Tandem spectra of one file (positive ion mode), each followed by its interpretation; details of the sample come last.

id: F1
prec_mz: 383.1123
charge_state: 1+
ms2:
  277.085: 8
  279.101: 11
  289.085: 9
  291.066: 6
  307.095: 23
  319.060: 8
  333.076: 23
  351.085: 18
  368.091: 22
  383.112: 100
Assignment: The ion is C21H19O7+. Confidence 1.00. Eluted at 245 s.
Assigned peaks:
279.101 C18H15O3+
289.085 C19H13O3+ (C2H6O4 lost)
291.066 C18H11O4+ (C3H8O3 lost)
319.060 C19H11O5+ (C2H8O2 lost)
333.076 C20H13O5+ (CH6O2 lost)
383.112 C21H19O7+ (precursor)

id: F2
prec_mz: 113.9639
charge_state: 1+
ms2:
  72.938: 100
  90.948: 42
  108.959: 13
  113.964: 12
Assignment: Reads as iron adduct ion (FeC2H4NO+). Confidence 0.97. Eluted at 240 s.

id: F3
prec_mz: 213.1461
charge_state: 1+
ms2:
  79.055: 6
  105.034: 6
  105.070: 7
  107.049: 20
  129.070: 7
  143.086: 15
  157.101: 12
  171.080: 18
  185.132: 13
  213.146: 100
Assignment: No confident formula. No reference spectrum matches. Eluted at 243 s.

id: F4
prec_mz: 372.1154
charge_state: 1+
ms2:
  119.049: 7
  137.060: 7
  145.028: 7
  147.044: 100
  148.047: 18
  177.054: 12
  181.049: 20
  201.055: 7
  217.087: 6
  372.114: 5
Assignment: By mass alone: 137.060 C8H9O2+. No confident formula. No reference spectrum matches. Eluted at 253 s.

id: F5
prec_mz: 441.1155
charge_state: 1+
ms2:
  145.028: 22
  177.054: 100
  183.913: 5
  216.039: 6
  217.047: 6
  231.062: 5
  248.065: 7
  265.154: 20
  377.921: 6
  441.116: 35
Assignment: Best ion formula, uncertain: C21H22NaO9+. Confidence 0.84. Eluted at 212 s.
Assigned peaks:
145.028 C9H5O2+
177.054 C10H9O3+
217.047 C10H10NaO4+
441.116 C21H22NaO9+ (precursor)

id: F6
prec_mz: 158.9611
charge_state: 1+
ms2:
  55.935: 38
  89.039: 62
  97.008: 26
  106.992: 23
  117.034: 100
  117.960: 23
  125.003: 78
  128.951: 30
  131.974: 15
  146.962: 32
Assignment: Likely inorganic or metal-containing ion. A better scan would help confirm this. Confidence 0.78. Eluted at 227 s.

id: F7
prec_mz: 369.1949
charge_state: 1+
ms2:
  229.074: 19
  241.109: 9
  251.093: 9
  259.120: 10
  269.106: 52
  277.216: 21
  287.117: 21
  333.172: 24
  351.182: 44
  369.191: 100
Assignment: No confident formula. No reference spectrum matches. Eluted at 265 s.

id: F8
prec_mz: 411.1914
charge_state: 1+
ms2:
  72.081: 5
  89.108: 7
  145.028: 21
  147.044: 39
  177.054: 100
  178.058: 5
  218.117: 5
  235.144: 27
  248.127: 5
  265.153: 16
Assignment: Likely COc1cc(C=CC(=O)NCCCCNC(=O)C=Cc2ccc(O)cc2)ccc1O (C23H26N2O5, [M+H]+). Likely class: Cinnamic acids and derivatives. Confidence 0.72. Eluted at 216 s.
Assigned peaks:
72.081 C4H10N+
89.108 C4H13N2+
145.028 C9H5O2+
147.044 C9H7O2+ coumaroyl acylium
177.054 C10H9O3+ feruloyl acylium
235.144 C13H19N2O2+ (piece *NCCCCNC(=O)C=Cc1ccc(O)cc1)
Possible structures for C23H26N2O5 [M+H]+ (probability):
72% COc1cc(C=CC(=O)NCCCCNC(=O)C=Cc2ccc(O)cc2)ccc1O
4% Coumaroyl feruloylputrescine, COc1cc(C=CC(=O)N(CCCCN)C(=O)C=Cc2ccc(O)cc2)ccc1O
24% other

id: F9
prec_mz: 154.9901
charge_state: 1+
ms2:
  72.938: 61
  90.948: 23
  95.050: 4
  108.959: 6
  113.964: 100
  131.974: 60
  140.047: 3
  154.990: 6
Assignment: Likely inorganic or metal-containing ion. Confidence 0.80. Eluted at 203 s.

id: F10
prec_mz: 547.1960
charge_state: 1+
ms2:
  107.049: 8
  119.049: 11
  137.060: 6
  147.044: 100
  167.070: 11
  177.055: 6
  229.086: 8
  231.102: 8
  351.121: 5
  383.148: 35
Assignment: C31H31O9+; most likely C31H30O9 as [M+H]+. No structure assigned. Confidence 0.71. Eluted at 248 s.
Assigned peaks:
107.049 C7H7O+
119.049 C8H7O+
137.060 C8H9O2+
147.044 C9H7O2+
167.070 C9H11O3+
177.055 C10H9O3+
229.086 C14H13O3+
231.102 C14H15O3+
383.148 C22H23O6+

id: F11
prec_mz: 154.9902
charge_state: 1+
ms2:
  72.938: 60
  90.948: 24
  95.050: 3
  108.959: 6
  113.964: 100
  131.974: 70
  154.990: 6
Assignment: Likely inorganic or metal-containing ion. Confidence 0.80. Eluted at 237 s.

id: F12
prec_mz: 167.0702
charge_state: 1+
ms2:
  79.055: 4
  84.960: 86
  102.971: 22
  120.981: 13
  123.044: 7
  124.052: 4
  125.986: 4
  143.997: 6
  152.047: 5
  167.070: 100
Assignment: The ion is C9H11O3+. A better scan would help confirm this. Much of the strong signal is not assigned to this ion. Eluted at 214 s.

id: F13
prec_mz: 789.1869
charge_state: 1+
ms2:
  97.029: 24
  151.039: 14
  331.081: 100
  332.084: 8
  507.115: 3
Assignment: C36H37O20+; most likely C36H36O20 as [M+H]+. No structure assigned. Confidence 0.76. Eluted at 209 s.
Assigned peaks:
97.029 C5H5O2+
151.039 C8H7O3+
331.081 C17H15O7+

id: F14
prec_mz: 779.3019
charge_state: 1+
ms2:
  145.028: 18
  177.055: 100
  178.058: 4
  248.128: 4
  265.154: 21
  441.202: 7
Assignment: C40H47N2O14+; most likely C40H46N2O14 as [M+H]+. No structure assigned. Likely class: Cinnamic acids and derivatives. Confidence 0.89. Eluted at 241 s.
Assigned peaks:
145.028 C9H5O2+
177.055 C10H9O3+
265.154 C14H21N2O3+
441.202 C24H29N2O6+

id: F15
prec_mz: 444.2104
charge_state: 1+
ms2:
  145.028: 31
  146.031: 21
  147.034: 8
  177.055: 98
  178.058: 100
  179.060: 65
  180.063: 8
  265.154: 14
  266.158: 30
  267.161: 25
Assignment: C21H31N3NaO6+; most likely C21H31N3O6 as [M+Na]+. No structure assigned. Another ion of the same compound would help confirm this. Confidence 0.80. Eluted at 229 s.
Assigned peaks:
145.028 C9H5O2+
177.055 C10H9O3+
178.058 C6H9N3NaO2+
179.060 C12H7N2+
267.161 C16H22NNaO+•

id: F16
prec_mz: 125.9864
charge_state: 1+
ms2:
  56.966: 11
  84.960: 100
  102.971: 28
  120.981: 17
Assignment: Reads as calcium adduct ion (CaC3H4NO2+). Confidence 0.65. Eluted at 242 s.

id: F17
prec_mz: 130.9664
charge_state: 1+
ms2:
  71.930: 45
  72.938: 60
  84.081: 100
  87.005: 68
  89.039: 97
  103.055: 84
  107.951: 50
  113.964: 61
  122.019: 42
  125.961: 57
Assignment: Reads as iron adduct ion (FeC2H5NO2+). Confidence 0.97. Eluted at 227 s.

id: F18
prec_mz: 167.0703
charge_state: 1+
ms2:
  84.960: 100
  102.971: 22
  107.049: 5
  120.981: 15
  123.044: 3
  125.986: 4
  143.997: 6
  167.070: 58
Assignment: The ion is C9H11O3+. A better scan would help confirm this. Much of the strong signal is not assigned to this ion. Eluted at 258 s.

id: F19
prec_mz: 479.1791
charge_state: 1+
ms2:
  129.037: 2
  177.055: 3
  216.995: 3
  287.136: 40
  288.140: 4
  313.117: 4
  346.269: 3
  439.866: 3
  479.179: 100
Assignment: C24H28N2NaO7+; most likely C24H28N2O7 as [M+Na]+. No structure assigned. Likely class: Cinnamic acids and derivatives. Confidence 0.88. Eluted at 209 s.
Assigned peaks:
177.055 C10H9O3+
287.136 C14H20N2NaO3+
313.117 C15H18N2NaO4+
479.179 C24H28N2NaO7+ (precursor)

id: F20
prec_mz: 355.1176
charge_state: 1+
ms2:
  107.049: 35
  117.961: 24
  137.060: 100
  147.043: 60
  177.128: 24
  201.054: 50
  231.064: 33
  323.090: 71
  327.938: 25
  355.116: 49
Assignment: Best ion formula, uncertain: C20H19O6+. Confidence 0.71. Eluted at 263 s.
Assigned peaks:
107.049 C7H7O+
137.060 C8H9O2+
147.043 C9H7O2+
201.054 C12H9O3+
355.116 C20H19O6+ (precursor)

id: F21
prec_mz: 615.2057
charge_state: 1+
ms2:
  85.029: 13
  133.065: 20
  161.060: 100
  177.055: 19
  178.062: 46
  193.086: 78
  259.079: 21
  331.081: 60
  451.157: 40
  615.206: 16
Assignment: Best ion formula, uncertain: C31H35O13+. Another ion of the same compound would help confirm this. Confidence 0.58. Eluted at 248 s.
Assigned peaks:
85.029 C4H5O2+
133.065 C9H9O+
161.060 C10H9O2+
177.055 C10H9O3+
178.062 C10H10O3+•
193.086 C11H13O3+
331.081 C17H15O7+
615.206 C31H35O13+ (precursor)

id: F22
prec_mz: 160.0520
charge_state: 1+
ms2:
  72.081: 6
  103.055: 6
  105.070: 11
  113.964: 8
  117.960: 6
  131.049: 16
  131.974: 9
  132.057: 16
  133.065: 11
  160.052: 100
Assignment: Mass differences fit CO to 132.057. By mass alone: 103.055 C8H7+. No confident formula. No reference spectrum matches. Eluted at 239 s.

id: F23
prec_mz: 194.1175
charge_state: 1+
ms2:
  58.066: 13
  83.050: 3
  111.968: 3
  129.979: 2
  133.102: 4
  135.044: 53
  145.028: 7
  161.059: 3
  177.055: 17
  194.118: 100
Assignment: [M]+ of C11H16NO2; best candidate, uncertain: (4-carboxyphenyl)methyl-trimethylazanium, C[N+](C)(C)Cc1ccc(C(=O)O)cc1. Confidence 0.55. Eluted at 262 s.
Assigned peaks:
58.066 C3H8N+
83.050 C5H7O+
133.102 C10H13+ (CH3NO2 lost)
135.044 C8H7O2+ (C3H9N lost)
194.118 C11H16NO2+ (precursor)
Possible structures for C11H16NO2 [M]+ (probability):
55% (4-carboxyphenyl)methyl-trimethylazanium, C[N+](C)(C)Cc1ccc(C(=O)O)cc1
6% (3-carboxyphenyl)methyl-trimethylazanium, C[N+](C)(C)Cc1cccc(C(=O)O)c1
39% other

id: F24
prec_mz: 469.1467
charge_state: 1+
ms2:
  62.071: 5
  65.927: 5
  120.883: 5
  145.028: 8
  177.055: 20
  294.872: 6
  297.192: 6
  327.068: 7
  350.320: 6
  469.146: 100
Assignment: Tentative formulas, best first: C18H30O12P+ 0.46. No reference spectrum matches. Eluted at 213 s.

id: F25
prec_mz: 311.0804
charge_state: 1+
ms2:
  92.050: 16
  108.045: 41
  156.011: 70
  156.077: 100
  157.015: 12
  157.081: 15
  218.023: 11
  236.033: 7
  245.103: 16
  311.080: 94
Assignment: Likely Sulfadimethoxine, COc1cc(NS(=O)(=O)c2ccc(N)cc2)nc(OC)n1 (C12H14N4O4S, [M+H]+). Likely class: Benzene and substituted derivatives. Confidence 0.79. Eluted at 218 s.
Assigned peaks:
92.050 C6H6N+ (piece *c1ccc(N)cc1)
108.045 C6H6NO+
156.011 C6H6NO2S+ (piece *S(=O)(=O)c1ccc(N)cc1)
156.077 C6H10N3O2+ (piece *Nc1cc(OC)nc(OC)n1)
218.023 C6H8N3O4S+ (piece *S(=O)(=O)Nc1cc(OC)nc(OC)n1)
245.103 C12H13N4O2+ (H2O2S lost)
311.080 C12H15N4O4S+ (precursor)
Possible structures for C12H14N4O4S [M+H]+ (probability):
79% Sulfadimethoxine, COc1cc(NS(=O)(=O)c2ccc(N)cc2)nc(OC)n1
9% sulphamoprine, COc1cc(OC)nc(NS(=O)(=O)c2ccc(N)cc2)n1
5% Sulfadoxine, COc1ncnc(NS(=O)(=O)c2ccc(N)cc2)c1OC
7% other

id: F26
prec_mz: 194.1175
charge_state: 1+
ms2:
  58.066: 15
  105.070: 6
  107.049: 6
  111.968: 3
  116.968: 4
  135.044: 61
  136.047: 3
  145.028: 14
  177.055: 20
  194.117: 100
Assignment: Best ion formula, uncertain: C11H16NO2+. Confidence 0.79. Eluted at 231 s.
Assigned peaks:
58.066 C3H8N+
105.070 C8H9+ (C3H7NO2 lost)
107.049 C7H7O+ (C4H9NO lost)
135.044 C8H7O2+ (C3H9N lost)
194.117 C11H16NO2+ (precursor)
Possible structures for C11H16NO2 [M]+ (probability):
16% (4-carboxyphenyl)methyl-trimethylazanium, C[N+](C)(C)Cc1ccc(C(=O)O)cc1
84% other

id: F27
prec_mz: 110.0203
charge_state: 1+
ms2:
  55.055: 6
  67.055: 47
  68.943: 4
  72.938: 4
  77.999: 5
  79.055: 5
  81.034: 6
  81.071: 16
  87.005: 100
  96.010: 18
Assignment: Reads as magnesium adduct ion (MgC2H4N3O+). A better scan would help confirm this. Confidence 0.90. Eluted at 252 s.

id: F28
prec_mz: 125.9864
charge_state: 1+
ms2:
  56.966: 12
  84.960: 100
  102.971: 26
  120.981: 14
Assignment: Reads as calcium adduct ion (CaC3H4NO2+). Confidence 0.65. Eluted at 207 s.

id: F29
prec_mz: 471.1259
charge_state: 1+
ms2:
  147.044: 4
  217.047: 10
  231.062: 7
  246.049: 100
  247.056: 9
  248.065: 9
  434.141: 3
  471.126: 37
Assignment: C22H24NaO10+; most likely C22H24O10 as [M+Na]+. No structure assigned. Confidence 0.87. Eluted at 219 s.
Assigned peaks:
217.047 C10H10NaO4+
246.049 C11H11NaO5+•
471.126 C22H24NaO10+ (precursor)

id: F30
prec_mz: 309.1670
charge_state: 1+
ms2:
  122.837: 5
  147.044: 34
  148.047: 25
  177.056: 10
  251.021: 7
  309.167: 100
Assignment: Best ion formula, uncertain: C15H26NaO5+. Another ion of the same compound would help confirm this. Eluted at 262 s.

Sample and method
MS platform: Q Exactive
Sample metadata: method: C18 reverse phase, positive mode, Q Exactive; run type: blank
Project: ONR Primary - Stool and Plasma
